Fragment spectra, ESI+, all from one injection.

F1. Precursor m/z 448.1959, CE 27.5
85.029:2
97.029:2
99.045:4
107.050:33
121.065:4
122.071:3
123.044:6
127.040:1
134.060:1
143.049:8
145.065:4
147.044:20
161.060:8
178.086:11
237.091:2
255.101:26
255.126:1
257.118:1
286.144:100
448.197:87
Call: Tentatively CN1CCc2cc(O)c(OC3OC(CO)C(O)C(O)C3O)cc2C1Cc1ccc(O)cc1 or a related isomer (C23H29NO8, [M+H]+). Estimated probability 0.50.
Peaks: 99.045: C5H7O2+; 107.050: C7H7O+; 121.065: C8H9O+; 123.044: C7H7O2+; 143.049: C10H7O+; 147.044: C9H7O2+; 161.060: C10H9O2+; 178.086: C10H12NO2+; 255.101: C16H15O3+; 286.144: C17H20NO3+; 448.197: C23H30NO8+ precursor

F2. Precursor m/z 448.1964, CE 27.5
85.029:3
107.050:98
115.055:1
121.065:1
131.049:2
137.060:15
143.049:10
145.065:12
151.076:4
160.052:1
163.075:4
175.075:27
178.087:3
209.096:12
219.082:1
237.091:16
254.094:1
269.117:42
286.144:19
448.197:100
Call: Tentatively COc1cc2c(cc1O)C(Cc1ccc(OC3OC(CO)C(O)C(O)C3O)cc1)NCC2 or a related isomer (C23H29NO8, [M+H]+). Estimated probability 0.53.
Peaks: 107.050: C7H7O+; 137.060: C8H9O2+; 143.049: C10H7O+; 145.065: C10H9O+; 163.075: C10H11O2+; 175.075: C11H11O2+; 209.096: C15H13O+; 237.091: C16H13O2+; 269.117: C17H17O3+; 286.144: C17H20NO3+; 448.197: C23H30NO8+ precursor
Structure candidates for C23H29NO8 [M+H]+, most likely first: COc1cc2c(cc1O)C(Cc1ccc(OC3OC(CO)C(O)C(O)C3O)cc1)NCC2, p=18%; something else, p=82%

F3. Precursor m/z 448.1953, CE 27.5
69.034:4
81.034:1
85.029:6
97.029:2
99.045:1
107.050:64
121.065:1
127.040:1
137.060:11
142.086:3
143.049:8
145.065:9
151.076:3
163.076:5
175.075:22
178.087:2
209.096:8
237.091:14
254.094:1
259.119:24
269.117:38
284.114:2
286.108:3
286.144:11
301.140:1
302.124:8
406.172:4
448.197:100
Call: Tentatively COc1cc2c(cc1O)C(Cc1ccc(OC3OC(CO)C(O)C(O)C3O)cc1)NCC2 or a related isomer (C23H29NO8, [M+H]+). Estimated probability 0.52.
Peaks: 69.034: C4H5O+; 85.029: C4H5O2+; 107.050: C7H7O+; 137.060: C8H9O2+; 142.086: C7H12NO2+; 143.049: C10H7O+; 145.065: C10H9O+; 151.076: C9H11O2+; 163.076: C10H11O2+; 175.075: C11H11O2+; 209.096: C15H13O+; 237.091: C16H13O2+; 259.119: C12H19O6+; 269.117: C17H17O3+; 286.108: C16H16NO4+; 286.144: C17H20NO3+; 302.124: C13H20NO7+; 448.197: C23H30NO8+ precursor
Structure candidates for C23H29NO8 [M+H]+, most likely first: COc1cc2c(cc1O)C(Cc1ccc(OC3OC(CO)C(O)C(O)C3O)cc1)NCC2, p=18%; something else, p=82%

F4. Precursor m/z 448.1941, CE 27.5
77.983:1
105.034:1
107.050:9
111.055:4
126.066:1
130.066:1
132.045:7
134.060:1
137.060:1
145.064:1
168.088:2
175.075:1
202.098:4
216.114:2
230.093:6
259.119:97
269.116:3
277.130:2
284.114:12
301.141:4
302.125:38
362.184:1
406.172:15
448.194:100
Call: Tentatively NC1=NC2NCC(CNc3ccc(C(=O)NC(CCC(=O)O)C(=O)O)cc3)NC2C(=O)N1 (C19H25N7O6, [M+H]+). Estimated probability 0.59.
Peaks: 107.050: C7H7O+; 111.055: C5H7N2O+; 132.045: C8H6NO+; 202.098: C11H12N3O+; 230.093: C12H12N3O2+; 302.125: C14H16N5O3+; 406.172: C18H24N5O6+; 448.194: C19H26N7O6+ precursor
Structure candidates for C19H25N7O6 [M+H]+, most likely first: NC1=NC2NCC(CNc3ccc(C(=O)NC(CCC(=O)O)C(=O)O)cc3)NC2C(=O)N1, p=59%; something else, p=41%

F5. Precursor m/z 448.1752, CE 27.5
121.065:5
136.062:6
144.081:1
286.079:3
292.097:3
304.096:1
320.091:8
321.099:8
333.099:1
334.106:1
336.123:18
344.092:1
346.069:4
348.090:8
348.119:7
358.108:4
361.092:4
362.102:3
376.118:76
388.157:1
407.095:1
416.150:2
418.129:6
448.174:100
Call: Tentative composition C26H26NO6+. Estimated probability 0.81.
Peaks: 121.065: C8H9O+; 292.097: C18H14NO3+; 320.091: C19H14NO4+; 321.099: C19H15NO4+•; 336.123: C20H18NO4+; 358.108: C22H16NO4+; 362.102: C21H16NO5+; 376.118: C22H18NO5+; 418.129: C24H20NO6+; 448.174: C26H26NO6+ precursor

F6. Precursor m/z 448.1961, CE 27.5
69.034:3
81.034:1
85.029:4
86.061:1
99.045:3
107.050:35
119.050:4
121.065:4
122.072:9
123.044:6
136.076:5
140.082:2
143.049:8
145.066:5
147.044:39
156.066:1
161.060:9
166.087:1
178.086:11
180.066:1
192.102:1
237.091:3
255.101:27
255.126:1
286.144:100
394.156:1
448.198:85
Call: Tentatively CN1CCc2cc(O)c(OC3OC(CO)C(O)C(O)C3O)cc2C1Cc1ccc(O)cc1 or a related isomer (C23H29NO8, [M+H]+). Estimated probability 0.50.
Peaks: 107.050: C7H7O+; 121.065: C8H9O+; 123.044: C7H7O2+; 136.076: C8H10NO+; 143.049: C10H7O+; 145.066: C10H9O+; 147.044: C9H7O2+; 161.060: C10H9O2+; 178.086: C10H12NO2+; 255.101: C16H15O3+; 286.144: C17H20NO3+; 448.198: C23H30NO8+ precursor

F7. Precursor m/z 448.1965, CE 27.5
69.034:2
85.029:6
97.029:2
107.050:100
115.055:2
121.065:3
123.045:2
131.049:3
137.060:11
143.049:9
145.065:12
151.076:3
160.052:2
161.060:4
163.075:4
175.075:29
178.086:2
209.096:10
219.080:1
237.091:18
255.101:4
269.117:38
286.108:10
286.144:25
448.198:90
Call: Tentatively COc1cc2c(cc1O)C(Cc1ccc(OC3OC(CO)C(O)C(O)C3O)cc1)NCC2 or a related isomer (C23H29NO8, [M+H]+). Estimated probability 0.53.
Peaks: 85.029: C4H5O2+; 107.050: C7H7O+; 137.060: C8H9O2+; 143.049: C10H7O+; 145.065: C10H9O+; 175.075: C11H11O2+; 209.096: C15H13O+; 237.091: C16H13O2+; 255.101: C16H15O3+; 269.117: C17H17O3+; 286.108: C16H16NO4+; 286.144: C17H20NO3+; 448.198: C23H30NO8+ precursor
Structure candidates for C23H29NO8 [M+H]+, most likely first: COc1cc2c(cc1O)C(Cc1ccc(OC3OC(CO)C(O)C(O)C3O)cc1)NCC2, p=18%; something else, p=82%

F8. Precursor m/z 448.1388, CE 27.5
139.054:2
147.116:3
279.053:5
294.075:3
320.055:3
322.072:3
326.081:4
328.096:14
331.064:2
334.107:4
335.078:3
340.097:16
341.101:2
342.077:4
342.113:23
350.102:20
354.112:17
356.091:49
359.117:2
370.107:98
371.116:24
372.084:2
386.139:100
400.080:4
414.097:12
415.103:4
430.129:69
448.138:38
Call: Tentative composition C25H22NO7+. Estimated probability 0.81.
Peaks: 328.096: C21H14NO3+; 334.107: C20H16NO4+; 340.097: C22H14NO3+; 342.113: C22H16NO3+; 350.102: C20H16NO5+; 354.112: C23H16NO3+; 356.091: C22H14NO4+; 370.107: C23H16NO4+; 371.116: C23H17NO4+•; 386.139: C24H20NO4+; 414.097: C24H16NO6+; 430.129: C25H20NO6+; 448.138: C25H22NO7+ precursor
Structure candidates for C25H21NO7 [M+H]+, most likely first: COc1ccc2c(c1)c(-c1ccc(OC)c(OC)c1)c(C(=O)O)n2-c1ccc2c(c1)OCO2, p=29%; COC(=O)CC(c1cccc2cccnc12)c1c(O)c(C(C)=O)c(O)c2c(C)cc(=O)oc12, p=9%; something else, p=62%

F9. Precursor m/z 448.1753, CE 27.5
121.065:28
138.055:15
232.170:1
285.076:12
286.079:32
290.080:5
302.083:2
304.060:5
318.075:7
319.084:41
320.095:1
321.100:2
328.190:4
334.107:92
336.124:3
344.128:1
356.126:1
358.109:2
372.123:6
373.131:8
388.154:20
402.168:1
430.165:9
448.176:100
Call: Ion C26H26NO6+, likely [M+H]+ of C26H25NO6; structure open. Estimated probability 0.72.
Peaks: 121.065: C8H9O+; 138.055: C7H8NO2+; 285.076: C16H13O5+; 304.060: C18H10NO4+; 319.084: C19H13NO4+•; 334.107: C20H16NO4+; 372.123: C23H18NO4+; 388.154: C24H22NO4+; 430.165: C26H24NO5+; 448.176: C26H26NO6+ precursor
Structure candidates for C26H25NO6 [M+H]+, most likely first: COc1cc2c(c3c1c(=O)c1cc4ccccc4cc1n3C)C(O)C(OC(C)=O)C(C)(C)O2, p=26%; COc1cc2c(c3c1c(=O)c1c4ccccc4ccc1n3C)C(O)C(OC(C)=O)C(C)(C)O2, p=10%; something else, p=64%

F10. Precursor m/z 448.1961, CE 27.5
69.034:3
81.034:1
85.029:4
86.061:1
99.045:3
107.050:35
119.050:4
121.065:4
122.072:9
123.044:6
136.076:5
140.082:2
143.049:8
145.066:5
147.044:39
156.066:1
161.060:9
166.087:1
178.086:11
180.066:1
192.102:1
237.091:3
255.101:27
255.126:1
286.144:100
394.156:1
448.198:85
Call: Tentatively CN1CCc2cc(O)c(OC3OC(CO)C(O)C(O)C3O)cc2C1Cc1ccc(O)cc1 or a related isomer (C23H29NO8, [M+H]+). Estimated probability 0.50.
Peaks: 107.050: C7H7O+; 121.065: C8H9O+; 123.044: C7H7O2+; 136.076: C8H10NO+; 143.049: C10H7O+; 145.066: C10H9O+; 147.044: C9H7O2+; 161.060: C10H9O2+; 178.086: C10H12NO2+; 255.101: C16H15O3+; 286.144: C17H20NO3+; 448.198: C23H30NO8+ precursor

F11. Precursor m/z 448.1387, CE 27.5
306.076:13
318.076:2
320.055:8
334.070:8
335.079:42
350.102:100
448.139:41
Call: Tentative composition C25H22NO7+. Estimated probability 0.61.
Peaks: 306.076: C18H12NO4+; 320.055: C18H10NO5+; 334.070: C19H12NO5+; 335.079: C19H13NO5+•; 350.102: C20H16NO5+; 448.139: C25H22NO7+ precursor

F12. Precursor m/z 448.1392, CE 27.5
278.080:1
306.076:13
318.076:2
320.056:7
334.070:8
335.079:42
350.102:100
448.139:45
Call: Tentative composition C25H22NO7+. Estimated probability 0.61.
Peaks: 306.076: C18H12NO4+; 320.056: C18H10NO5+; 334.070: C19H12NO5+; 335.079: C19H13NO5+•; 350.102: C20H16NO5+; 448.139: C25H22NO7+ precursor

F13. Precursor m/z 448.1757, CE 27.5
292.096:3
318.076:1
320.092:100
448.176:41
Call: Ion C26H26NO6+, likely [M+H]+ of C26H25NO6; structure open. Estimated probability 0.75.
Peaks: 320.092: C19H14NO4+; 448.176: C26H26NO6+ precursor
Structure candidates for C26H25NO6 [M+H]+, most likely first: COc1ccc2c3c(ccc(OCCOC(=O)C(C)(C)C)c13)C(=O)N(c1ccccc1)C2=O, p=15%; CCC(=O)Oc1c2ccc3ccccc3c2nc2c3c(cc(OC)c12)OC(C)(C)C(O)C3O, p=5%; CC(C)OCCN1C(=O)C(O)=C(C(=O)c2ccco2)C1c1cccc(Oc2ccccc2)c1, p=4%; something else, p=76%

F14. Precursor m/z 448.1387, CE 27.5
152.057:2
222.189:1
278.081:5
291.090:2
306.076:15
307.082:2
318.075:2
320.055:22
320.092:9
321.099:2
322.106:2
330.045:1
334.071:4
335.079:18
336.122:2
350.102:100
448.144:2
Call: Tentative composition C25H22NO7+. Estimated probability 0.61.
Peaks: 278.081: C17H12NO3+; 306.076: C18H12NO4+; 320.055: C18H10NO5+; 320.092: C19H14NO4+; 335.079: C19H13NO5+•; 350.102: C20H16NO5+; 448.144: C25H22NO7+ precursor

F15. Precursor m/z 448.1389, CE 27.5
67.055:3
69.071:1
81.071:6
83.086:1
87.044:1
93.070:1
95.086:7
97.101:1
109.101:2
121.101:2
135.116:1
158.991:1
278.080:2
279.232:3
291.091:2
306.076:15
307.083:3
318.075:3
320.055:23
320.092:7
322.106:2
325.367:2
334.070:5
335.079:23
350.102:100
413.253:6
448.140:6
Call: Tentative composition C25H22NO7+. Estimated probability 0.61.
Peaks: 81.071: C6H9+; 95.086: C7H11+; 306.076: C18H12NO4+; 320.055: C18H10NO5+; 320.092: C19H14NO4+; 335.079: C19H13NO5+•; 350.102: C20H16NO5+; 448.140: C25H22NO7+ precursor

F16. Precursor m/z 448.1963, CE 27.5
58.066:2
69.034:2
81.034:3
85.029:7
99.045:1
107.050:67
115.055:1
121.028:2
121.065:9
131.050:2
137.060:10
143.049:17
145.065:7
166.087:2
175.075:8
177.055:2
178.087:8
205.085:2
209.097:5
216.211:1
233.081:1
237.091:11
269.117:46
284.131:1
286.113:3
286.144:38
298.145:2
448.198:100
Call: Tentatively COc1cc2c(cc1O)C(Cc1ccc(OC3OC(CO)C(O)C(O)C3O)cc1)NCC2 or a related isomer (C23H29NO8, [M+H]+). Likely class: Isoquinolines and derivatives. Estimated probability 0.53.
Peaks: 81.034: C5H5O+; 85.029: C4H5O2+; 107.050: C7H7O+; 121.065: C8H9O+; 137.060: C8H9O2+; 143.049: C10H7O+; 145.065: C10H9O+; 175.075: C11H11O2+; 178.087: C10H12NO2+; 209.097: C15H13O+; 237.091: C16H13O2+; 269.117: C17H17O3+; 286.144: C17H20NO3+; 448.198: C23H30NO8+ precursor
Structure candidates for C23H29NO8 [M+H]+, most likely first: COc1cc2c(cc1O)C(Cc1ccc(OC3OC(CO)C(O)C(O)C3O)cc1)NCC2, p=18%; something else, p=82%

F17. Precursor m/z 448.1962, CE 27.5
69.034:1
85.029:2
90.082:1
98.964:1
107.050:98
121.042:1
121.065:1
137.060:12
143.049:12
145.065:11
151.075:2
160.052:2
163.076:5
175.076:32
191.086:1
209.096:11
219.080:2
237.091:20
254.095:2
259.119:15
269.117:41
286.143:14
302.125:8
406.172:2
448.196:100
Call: Tentatively COc1cc2c(cc1O)C(Cc1ccc(OC3OC(CO)C(O)C(O)C3O)cc1)NCC2 or a related isomer (C23H29NO8, [M+H]+). Likely class: Isoquinolines and derivatives. Estimated probability 0.53.
Peaks: 107.050: C7H7O+; 137.060: C8H9O2+; 143.049: C10H7O+; 145.065: C10H9O+; 163.076: C10H11O2+; 175.076: C11H11O2+; 209.096: C15H13O+; 237.091: C16H13O2+; 269.117: C17H17O3+; 286.143: C17H20NO3+; 302.125: C13H20NO7+; 448.196: C23H30NO8+ precursor
Structure candidates for C23H29NO8 [M+H]+, most likely first: COc1cc2c(cc1O)C(Cc1ccc(OC3OC(CO)C(O)C(O)C3O)cc1)NCC2, p=18%; something else, p=82%

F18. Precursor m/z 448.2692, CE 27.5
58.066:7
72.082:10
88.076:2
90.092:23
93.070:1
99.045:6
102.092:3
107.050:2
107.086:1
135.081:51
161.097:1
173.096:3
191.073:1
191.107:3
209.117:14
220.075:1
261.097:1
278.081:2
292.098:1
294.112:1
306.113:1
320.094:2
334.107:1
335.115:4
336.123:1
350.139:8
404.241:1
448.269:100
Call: Tentative composition C25H38NO6+. Likely class: Benzene and substituted derivatives. Estimated probability 0.85.
Peaks: 58.066: C3H8N+; 72.082: C4H10N+; 88.076: C4H10NO+; 90.092: C4H12NO+; 99.045: C5H7O2+; 102.092: C5H12NO+; 107.050: C7H7O+; 135.081: C9H11O+; 173.096: C12H13O+; 191.107: C12H15O2+; 209.117: C12H17O3+; 448.269: C25H38NO6+ precursor
Structure candidates for C25H38NO6 [M]+, most likely first: CC(C)(c1ccc(OCC(O)CO)cc1)c1ccc(OCC(O)C[N+](C)(C)CCO)cc1 (in silico), p=17%; something else, p=83%

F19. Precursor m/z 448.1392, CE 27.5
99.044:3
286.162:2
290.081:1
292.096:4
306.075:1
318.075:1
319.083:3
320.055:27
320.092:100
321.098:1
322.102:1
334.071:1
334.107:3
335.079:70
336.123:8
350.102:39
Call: Candidate ion formulas, none certain: C25H22NO7+, score 0.83. Top candidate: [M+H]+ of C25H21NO7. Under C25H22NO7+: assigned ions: 350.102 C20H16NO5+, 336.123 C20H18NO4+, 320.092 C19H14NO4+, 320.055 C18H10NO5+.

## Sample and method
Species named by the depositors: Coptis chinensis
Instrument: Q Exactive
Project: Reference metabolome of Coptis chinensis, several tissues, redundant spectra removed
